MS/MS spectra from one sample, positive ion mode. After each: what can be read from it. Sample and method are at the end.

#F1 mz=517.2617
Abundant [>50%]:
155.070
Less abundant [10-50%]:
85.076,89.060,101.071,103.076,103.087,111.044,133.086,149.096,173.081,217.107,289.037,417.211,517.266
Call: Fragments with one fitting formula: 103.087 C4H11N2O+, 101.071 C4H9N2O+, 89.060 C4H9O2+, 85.076 C4H9N2+. Often a marker: 89.060 (polyethylene glycol unit); isomers are possible. Formula: undetermined. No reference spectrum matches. Eluted at 279 s.

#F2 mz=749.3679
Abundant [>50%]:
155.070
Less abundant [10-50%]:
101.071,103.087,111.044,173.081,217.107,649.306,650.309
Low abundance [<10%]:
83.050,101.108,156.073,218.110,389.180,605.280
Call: Fragments with one fitting formula: 103.087 C4H11N2O+, 101.071 C4H9N2O+. Formula: undetermined. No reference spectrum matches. Eluted at 295 s.

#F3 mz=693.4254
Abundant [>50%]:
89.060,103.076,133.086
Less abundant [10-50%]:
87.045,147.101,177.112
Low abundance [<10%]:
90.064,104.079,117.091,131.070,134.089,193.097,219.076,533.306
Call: Ion C31H65O16+, likely [M+H]+ of C31H64O16; structure open. Eluted at 247 s.
Peak formulas, by exact mass: 87.045 C4H7O2+ | 89.060 C4H9O2+ | 103.076 C5H11O2+ | 117.091 C6H13O2+ | 131.070 C6H11O3+ | 147.101 C7H15O3+ | 177.112 C8H17O4+
Candidates for C31H64O16 [M+H]+, with the chance of each: COCCOCCOCCOCCOCCOCCOCCOCCOCCOCCOCCOCCOCCOCCOCCO (42%) | something else (58%)

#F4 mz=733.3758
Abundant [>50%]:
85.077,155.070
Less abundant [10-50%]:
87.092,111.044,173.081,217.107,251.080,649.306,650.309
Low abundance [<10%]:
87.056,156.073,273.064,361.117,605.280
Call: Fragments with one fitting formula: 87.092 C4H11N2+, 87.056 C3H7N2O+, 85.077 C4H9N2+. Formula: undetermined. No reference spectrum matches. Eluted at 295 s.

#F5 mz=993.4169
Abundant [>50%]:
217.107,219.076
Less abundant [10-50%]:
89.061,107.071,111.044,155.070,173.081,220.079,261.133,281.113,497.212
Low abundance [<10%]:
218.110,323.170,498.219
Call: Fragments with one fitting formula: 107.071 C4H11O3+, 89.061 C4H9O2+. Formula: undetermined. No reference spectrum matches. Eluted at 241 s.

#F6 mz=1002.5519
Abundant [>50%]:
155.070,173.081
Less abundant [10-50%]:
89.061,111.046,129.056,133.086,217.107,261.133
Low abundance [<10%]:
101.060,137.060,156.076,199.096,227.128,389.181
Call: Fragments with one fitting formula: 111.046 C6H7O2+, 89.061 C4H9O2+. Often a marker: 89.061 (polyethylene glycol unit); isomers are possible. Formula: undetermined. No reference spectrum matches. Eluted at 319 s.

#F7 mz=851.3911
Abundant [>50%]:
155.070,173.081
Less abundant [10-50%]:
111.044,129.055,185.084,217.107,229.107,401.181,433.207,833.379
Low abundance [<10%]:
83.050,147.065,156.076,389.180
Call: Ion formula probably C39H63O20+. Eluted at 306 s.
Peak formulas, by exact mass: 83.050 C5H7O+ | 111.044 C6H7O2+ | 129.055 C6H9O3+ | 147.065 C6H11O4+ | 173.081 C8H13O4+ | 217.107 C10H17O5+ | 229.107 C11H17O5+ | 389.180 C18H29O9+ | 401.181 C19H29O9+ | 433.207 C20H33O10+ | 833.379 C39H61O19+ loss of H2O

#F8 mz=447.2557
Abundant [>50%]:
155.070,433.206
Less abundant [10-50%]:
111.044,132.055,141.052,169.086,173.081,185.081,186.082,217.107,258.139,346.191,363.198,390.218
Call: Ion C20H40NaO9+, likely [M+Na]+ of C20H40O9; structure open. This scan alone may not settle the call. Eluted at 227 s.
Peak formulas, by exact mass: 111.044 C6H7O2+ | 141.052 C5H10NaO3+ | 169.086 C9H13O3+ | 173.081 C8H13O4+ | 185.081 C9H13O4+ | 363.198 C15H32NaO8+ loss of C5H8O

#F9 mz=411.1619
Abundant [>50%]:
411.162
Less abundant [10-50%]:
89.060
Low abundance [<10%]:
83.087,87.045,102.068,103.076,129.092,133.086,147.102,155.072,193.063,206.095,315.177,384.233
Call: Ion C18H28NaO9+, likely [M+Na]+ of C18H28O9; structure open. Another ion of the same compound would help confirm this. Eluted at 271 s.
Peak formulas, by exact mass: 83.087 C6H11+ | 87.045 C4H7O2+ | 89.060 C4H9O2+ | 103.076 C5H11O2+ | 129.092 C7H13O2+ | 147.102 C7H15O3+ | 411.162 C18H28NaO9+ (precursor)

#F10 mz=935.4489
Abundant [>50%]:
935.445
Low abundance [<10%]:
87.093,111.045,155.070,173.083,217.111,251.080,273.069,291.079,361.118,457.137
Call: Fragments with one fitting formula: 111.045 C6H7O2+, 87.093 C4H11N2+. Formula: undetermined. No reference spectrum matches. Eluted at 302 s.

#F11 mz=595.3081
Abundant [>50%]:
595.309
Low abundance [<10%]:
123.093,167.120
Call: Composition C26H52KO12+; not identified further. Another ion of the same compound would help confirm this. Eluted at 217 s.

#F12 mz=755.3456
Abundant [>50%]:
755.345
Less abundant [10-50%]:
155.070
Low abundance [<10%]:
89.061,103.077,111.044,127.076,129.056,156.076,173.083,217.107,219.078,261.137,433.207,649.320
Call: Fragments with one fitting formula: 103.077 C5H11O2+, 89.061 C4H9O2+. Formula: undetermined. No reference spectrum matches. Eluted at 317 s.

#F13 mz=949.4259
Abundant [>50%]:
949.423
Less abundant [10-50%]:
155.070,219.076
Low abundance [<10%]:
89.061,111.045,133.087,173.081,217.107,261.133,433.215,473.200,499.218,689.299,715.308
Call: Ion C42H70NaO22+, likely [M+Na]+ of C42H70O22; structure open. Another ion of the same compound would help confirm this. Eluted at 285 s.
Peak formulas, by exact mass: 89.061 C4H9O2+ | 111.045 C6H7O2+ | 173.081 C8H13O4+ | 949.423 C42H70NaO22+ (precursor)

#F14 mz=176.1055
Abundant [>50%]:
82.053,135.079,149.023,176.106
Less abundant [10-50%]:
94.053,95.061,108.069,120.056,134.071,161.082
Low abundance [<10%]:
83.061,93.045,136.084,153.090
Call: Fragments with one fitting formula: 83.061 C4H7N2+. Formula: undetermined. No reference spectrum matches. Eluted at 288 s.

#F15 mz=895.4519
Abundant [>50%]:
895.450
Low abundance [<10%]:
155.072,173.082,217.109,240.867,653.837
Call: Ion formula probably C40H72NaO20+. Another ion of the same compound would help confirm this. Eluted at 270 s.

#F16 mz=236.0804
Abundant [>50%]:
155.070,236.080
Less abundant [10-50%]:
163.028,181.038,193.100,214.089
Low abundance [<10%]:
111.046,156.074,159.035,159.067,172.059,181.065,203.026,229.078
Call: Fragments with one fitting formula: 111.046 C6H7O2+. Formula: undetermined. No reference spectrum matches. Eluted at 319 s.

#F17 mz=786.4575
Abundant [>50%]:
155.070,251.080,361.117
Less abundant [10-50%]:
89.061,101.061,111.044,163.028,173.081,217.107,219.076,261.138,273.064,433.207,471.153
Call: Fragments with one fitting formula: 101.061 C5H9O2+, 89.061 C4H9O2+. Often a marker: 89.061 (polyethylene glycol unit); isomers are possible. Formula: undetermined. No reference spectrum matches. Eluted at 290 s.

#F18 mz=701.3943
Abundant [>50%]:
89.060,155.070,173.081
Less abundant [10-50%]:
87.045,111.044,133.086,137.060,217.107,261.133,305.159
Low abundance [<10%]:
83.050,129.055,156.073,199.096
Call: Ion formula probably C32H61O16+. Eluted at 226 s.
Peak formulas, by exact mass: 83.050 C5H7O+ | 87.045 C4H7O2+ | 89.060 C4H9O2+ | 111.044 C6H7O2+ | 129.055 C6H9O3+ | 137.060 C8H9O2+ | 173.081 C8H13O4+ | 199.096 C10H15O4+ | 217.107 C10H17O5+ | 261.133 C12H21O6+ | 305.159 C14H25O7+

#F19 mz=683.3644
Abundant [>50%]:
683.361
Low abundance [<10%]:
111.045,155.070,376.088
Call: Ion C30H60KO14+, likely [M+K]+ of C30H60O14; structure open. Another ion of the same compound would help confirm this. Eluted at 241 s.
Peak formulas, by exact mass: 111.045 C6H7O2+ | 683.361 C30H60KO14+ (precursor)

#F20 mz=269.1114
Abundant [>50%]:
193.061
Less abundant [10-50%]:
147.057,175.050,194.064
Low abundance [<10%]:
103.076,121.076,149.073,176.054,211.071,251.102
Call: Ion formula probably C12H17N2O5+. Another ion of the same compound would help confirm this. Eluted at 218 s.
Peak formulas, by exact mass: 121.076 C7H9N2+ | 175.050 C9H7N2O2+ loss of C3H10O3 | 193.061 C9H9N2O3+ loss of C3H8O2

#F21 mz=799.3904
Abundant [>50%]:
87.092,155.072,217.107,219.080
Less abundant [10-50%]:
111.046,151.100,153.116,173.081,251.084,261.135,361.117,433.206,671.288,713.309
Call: Fragments with one fitting formula: 111.046 C6H7O2+, 87.092 C4H11N2+. Formula: undetermined. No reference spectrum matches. Eluted at 292 s.

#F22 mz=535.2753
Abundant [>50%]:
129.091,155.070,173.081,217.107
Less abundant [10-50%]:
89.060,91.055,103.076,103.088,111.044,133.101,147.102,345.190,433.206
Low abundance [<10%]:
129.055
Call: Fragments with one fitting formula: 103.088 C4H11N2O+, 91.055 C7H7+, 89.060 C4H9O2+. Often a marker: 91.055 (benzyl or tropylium); isomers are possible. Tentative formulas, best first: C25H43O12+ (score 0.28, explains 90%). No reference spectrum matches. Eluted at 306 s.

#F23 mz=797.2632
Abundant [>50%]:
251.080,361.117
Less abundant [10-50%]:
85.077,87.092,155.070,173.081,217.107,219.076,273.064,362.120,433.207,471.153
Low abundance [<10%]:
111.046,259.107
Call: Fragments with one fitting formula: 111.046 C6H7O2+, 87.092 C4H11N2+, 85.077 C4H9N2+. Formula: undetermined. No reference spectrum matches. Eluted at 292 s.

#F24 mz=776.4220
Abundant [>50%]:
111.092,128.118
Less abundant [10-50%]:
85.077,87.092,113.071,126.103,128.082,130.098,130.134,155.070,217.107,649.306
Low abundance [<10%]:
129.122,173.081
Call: Fragments with one fitting formula: 130.134 C6H16N3+, 113.071 C5H9N2O+, 111.092 C6H11N2+, 87.092 C4H11N2+, 85.077 C4H9N2+. Formula: undetermined. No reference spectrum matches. Eluted at 296 s.

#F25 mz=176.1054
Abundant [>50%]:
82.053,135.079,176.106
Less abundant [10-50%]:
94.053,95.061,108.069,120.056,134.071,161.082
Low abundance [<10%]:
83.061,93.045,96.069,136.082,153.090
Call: Fragments with one fitting formula: 83.061 C4H7N2+. Formula: undetermined. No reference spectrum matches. Eluted at 262 s.

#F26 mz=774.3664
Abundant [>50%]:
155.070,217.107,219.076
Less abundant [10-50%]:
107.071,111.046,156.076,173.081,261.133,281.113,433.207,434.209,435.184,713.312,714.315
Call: Fragments with one fitting formula: 111.046 C6H7O2+, 107.071 C4H11O3+. Formula: undetermined. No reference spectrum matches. Eluted at 291 s.

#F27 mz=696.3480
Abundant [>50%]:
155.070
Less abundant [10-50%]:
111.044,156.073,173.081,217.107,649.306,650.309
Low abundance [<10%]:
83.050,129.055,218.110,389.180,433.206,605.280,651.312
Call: Ion formula probably C32H55O16+. The selected precursor is its M+1 isotope peak. Eluted at 295 s.

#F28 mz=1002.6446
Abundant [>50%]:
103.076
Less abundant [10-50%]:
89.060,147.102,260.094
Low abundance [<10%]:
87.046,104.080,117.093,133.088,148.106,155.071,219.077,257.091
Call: Fragments with one fitting formula: 117.093 C6H13O2+, 89.060 C4H9O2+. Formula: undetermined. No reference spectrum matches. Eluted at 239 s.

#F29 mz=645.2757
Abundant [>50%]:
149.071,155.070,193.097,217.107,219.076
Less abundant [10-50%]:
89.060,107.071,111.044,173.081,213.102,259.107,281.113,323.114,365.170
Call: Fragments with one fitting formula: 107.071 C4H11O3+, 89.060 C4H9O2+. Formula: undetermined. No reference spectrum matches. Eluted at 283 s.

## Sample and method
Species: Homo sapiens
Mass spectrometer: Q Exactive
Study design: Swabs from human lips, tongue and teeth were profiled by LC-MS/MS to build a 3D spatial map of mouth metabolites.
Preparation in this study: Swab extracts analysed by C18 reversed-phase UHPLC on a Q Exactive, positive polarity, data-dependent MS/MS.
Material: mouth swab
Method: C18 RP-UHPLC, Q Exactive, positive mode
Dataset: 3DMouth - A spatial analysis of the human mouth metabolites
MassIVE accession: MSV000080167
